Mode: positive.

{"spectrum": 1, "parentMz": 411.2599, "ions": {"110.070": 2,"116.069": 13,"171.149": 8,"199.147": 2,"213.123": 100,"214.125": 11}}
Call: Likely CC(C)C(N)C(=O)NC(C(=O)N1CCCC1C(=O)N1CCCC1C(=O)O)C(C)C or a close isomer (C20H34N4O5, [M+H]+). Class: Polypeptides. (p = 0.78). Elutes at 2.3 min.
Fragment ions: 213.123 C10H17N2O3+ (C10H18N2O2 lost) | 171.149 C9H19N2O+
Ranked candidates for C20H34N4O5 [M+H]+: CC(C)C(N)C(=O)NC(C(=O)N1CCCC1C(=O)N1CCCC1C(=O)O)C(C)C, p=0.78 | something else, p=0.22

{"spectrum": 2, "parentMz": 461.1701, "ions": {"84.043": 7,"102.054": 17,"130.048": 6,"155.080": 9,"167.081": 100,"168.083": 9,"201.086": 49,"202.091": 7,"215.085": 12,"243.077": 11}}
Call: Best ion formula, uncertain: C18H29N4O8S+. (p = 0.85). Elutes at 2.3 min.
Fragment ions: 201.086 C8H13N2O4+ | 167.081 C8H11N2O2+ | 155.080 C7H11N2O2+ | 102.054 C4H8NO2+ | 84.043 C4H6NO+

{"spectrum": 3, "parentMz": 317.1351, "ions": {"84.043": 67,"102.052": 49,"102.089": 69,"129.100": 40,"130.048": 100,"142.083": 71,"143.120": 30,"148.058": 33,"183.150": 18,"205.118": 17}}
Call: Composition C13H21N2O7+; not identified further. A better scan would help confirm this. Elutes at 2.5 min.

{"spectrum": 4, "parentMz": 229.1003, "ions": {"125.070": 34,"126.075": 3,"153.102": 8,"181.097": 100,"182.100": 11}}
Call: [M+H]+ of C10H16N2O2S; a weak lead is cyclo(methionylpropyl), CSCCC1NC(=O)C2CCCN2C1=O or something close to it. (p = 0.60). Elutes at 2.5 min.
Fragment ions: 181.097 C9H13N2O2+ (CH4S lost) | 153.102 C8H13N2O+ (C2H4OS lost) | 125.070 C6H9N2O+ (C4H8OS lost)
Ranked candidates for C10H16N2O2S [M+H]+: cyclo(methionylpropyl), CSCCC1NC(=O)C2CCCN2C1=O, p=0.60 | something else, p=0.40

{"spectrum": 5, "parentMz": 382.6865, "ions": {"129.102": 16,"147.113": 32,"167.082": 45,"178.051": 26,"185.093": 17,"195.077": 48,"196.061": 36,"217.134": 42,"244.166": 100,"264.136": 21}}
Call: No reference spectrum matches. No formula scored well. Elutes at 2.6 min.

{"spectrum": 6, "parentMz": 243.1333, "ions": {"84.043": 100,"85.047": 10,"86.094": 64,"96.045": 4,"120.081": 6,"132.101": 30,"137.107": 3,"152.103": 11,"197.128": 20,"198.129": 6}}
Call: C11H19N2O4+; most likely C11H18N2O4 as [M+H]+. No structure assigned. Class: Carboxylic acids and derivatives. A better scan would help confirm this. (p = 0.80). Elutes at 2.7 min.
Fragment ions: 197.128 C10H17N2O2+ (CH2O2 lost) | 132.101 C6H14NO2+ (C5H5NO2 lost) | 120.081 C8H10N+ (C3H9NO4 lost) | 84.043 C4H6NO+ (C7H13NO3 lost)
Ranked candidates for C11H18N2O4 [M+H]+: Pyroglutamylleucine, CC(C)CC(NC(=O)C1CCC(=O)N1)C(=O)O, p=0.21 | something else, p=0.79

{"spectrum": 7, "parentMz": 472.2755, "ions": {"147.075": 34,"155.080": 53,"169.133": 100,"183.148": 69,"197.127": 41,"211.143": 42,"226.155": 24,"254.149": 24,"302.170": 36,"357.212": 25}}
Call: C21H38N5O7+; most likely C21H37N5O7 as [M+H]+. No structure assigned. Class: Polypeptides. (p = 0.80). Elutes at 2.7 min.
Fragment ions: 357.212 C16H29N4O5+ (C5H9NO2 lost) | 302.170 C13H24N3O5+ (C8H14N2O2 lost) | 254.149 C12H20N3O3+ | 226.155 C11H20N3O2+ | 211.143 C11H19N2O2+ | 197.127 C10H17N2O2+ | 183.148 C10H19N2O+ | 169.133 C9H17N2O+ | 155.080 C7H11N2O2+ | 147.075 C5H11N2O3+

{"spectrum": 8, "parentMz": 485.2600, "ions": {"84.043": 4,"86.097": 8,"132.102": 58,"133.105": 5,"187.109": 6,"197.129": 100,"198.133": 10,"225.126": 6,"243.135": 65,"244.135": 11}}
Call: Best ion formula, uncertain: C22H37N4O8+. (p = 0.90). Elutes at 2.7 min.
Fragment ions: 225.126 C16H17O+ | 132.102 C6H14NO2+ | 86.097 C5H12N+

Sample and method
Species: Staphylococcus aureus
MS platform: impact
Medium: CA-MHB
Strain: D592
Time: 5.25 h
Method: positive polarity, MS2
Dataset: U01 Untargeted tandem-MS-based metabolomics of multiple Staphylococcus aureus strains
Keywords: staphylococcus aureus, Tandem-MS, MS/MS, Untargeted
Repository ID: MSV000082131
